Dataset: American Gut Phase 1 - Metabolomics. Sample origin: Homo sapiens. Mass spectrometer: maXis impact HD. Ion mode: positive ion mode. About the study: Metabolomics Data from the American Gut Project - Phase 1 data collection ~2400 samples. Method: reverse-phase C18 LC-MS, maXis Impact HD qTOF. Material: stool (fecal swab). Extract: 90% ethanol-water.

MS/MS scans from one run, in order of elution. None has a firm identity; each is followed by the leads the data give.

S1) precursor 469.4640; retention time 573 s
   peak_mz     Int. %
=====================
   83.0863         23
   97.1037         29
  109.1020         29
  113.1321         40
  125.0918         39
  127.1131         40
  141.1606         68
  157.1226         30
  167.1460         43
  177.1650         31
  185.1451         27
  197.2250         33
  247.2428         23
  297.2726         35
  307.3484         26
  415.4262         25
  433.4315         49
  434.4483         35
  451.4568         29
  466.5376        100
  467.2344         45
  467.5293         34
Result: Best ion formula, uncertain: C30H61O3+. This scan alone may not settle the call. Some main peaks are unassigned, so the spectrum may be mixed.

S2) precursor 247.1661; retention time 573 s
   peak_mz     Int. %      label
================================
  124.0864        100 C6H10N3+
  125.0888         13
  228.2338          7
  231.1441          6
Result: Composition C12H19N6+; not identified further. This scan alone may not settle the call.

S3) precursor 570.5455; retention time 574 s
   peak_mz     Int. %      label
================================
   89.0595          6
   97.1008          5   C7H13+
  107.0838          5
  166.1535          4
  227.1933          5
  255.2286          6
  266.2860         12
  268.2632          6 C17H34NO+
  284.2953         11 C18H38NO+
  285.2913          7
  286.2906          4
  302.3048         10 C18H40NO2+
  510.4955          6
  527.3884          4
  534.5254          4 C35H68NO2+ loss of 2 H2O
  551.5016         26
  552.5372         46 C35H70NO3+ loss of H2O
  553.5413         18
  567.5175          4
  568.5234          6
  568.5654          5
  570.5475        100 C35H72NO4+ (precursor)
Result: C35H72NO4+; most likely C35H71NO4 as [M+H]+. No structure assigned. Class: Sphingolipids.
